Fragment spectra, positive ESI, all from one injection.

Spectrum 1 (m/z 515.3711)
strong (>30%): 515.371 [C30H52NaO5+ (precursor)]
medium (5-30%): 57.070 [C4H9+] 62.982 67.055 [C5H7+] 81.070 [C6H9+] 83.086 [C6H11+] 91.890 95.086 [C7H11+] 97.065 [C6H9O+] 107.086 [C8H11+] 109.101 [C8H13+] 123.117 [C9H15+] 133.102 [C10H13+] 145.102 [C11H13+] 187.148 [C14H19+] 233.076 497.360 [C30H50NaO4+ (H2O lost)] 498.360
Annotation: Best ion formula, uncertain: C30H52NaO5+. This ion alone may not settle the call. Estimated probability 0.58. Eluted at 6.6 min.

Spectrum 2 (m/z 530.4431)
strong (>30%): 57.070 [C4H9+] 69.070 [C5H9+] 71.086 [C5H11+] 81.070 [C6H9+] 83.086 [C6H11+] 95.086 [C7H11+] 97.101 [C7H13+] 119.086 [C9H11+] 245.227 [C18H29+] 263.237 [C18H31O+] 281.248 [C18H33O2+] 299.258 [C18H35O3+]
medium (5-30%): 109.101 [C8H13+] 111.117 [C8H15+] 123.117 [C9H15+] 137.133 [C10H17+] 161.132 [C12H17+] 300.262
Annotation: Likely formula C30H56O6 ([M+NH4]+, ion C30H60NO6+). This scan alone may not settle the call. Estimated probability 0.83. Eluted at 6.6 min.

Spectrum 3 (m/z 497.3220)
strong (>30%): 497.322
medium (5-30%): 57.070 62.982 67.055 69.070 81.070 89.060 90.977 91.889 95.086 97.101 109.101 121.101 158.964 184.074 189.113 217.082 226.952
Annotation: Small ions: 121.101 C9H13+, 109.101 C8H13+, 97.101 C7H13+, 95.086 C7H11+, 89.060 C4H9O2+, 81.070 C6H9+, 69.070 C5H9+, 67.055 C5H7+, 57.070 C4H9+. Often a marker: 89.060 (polyethylene glycol unit); isomers are possible. Eluted at 6.6 min.

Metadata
Organism: Homo sapiens
Instrument: Q Exactive
Study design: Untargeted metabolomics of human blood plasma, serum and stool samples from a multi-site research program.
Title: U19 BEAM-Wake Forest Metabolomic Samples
Tags: Serum, Plasma, Fecal
MassIVE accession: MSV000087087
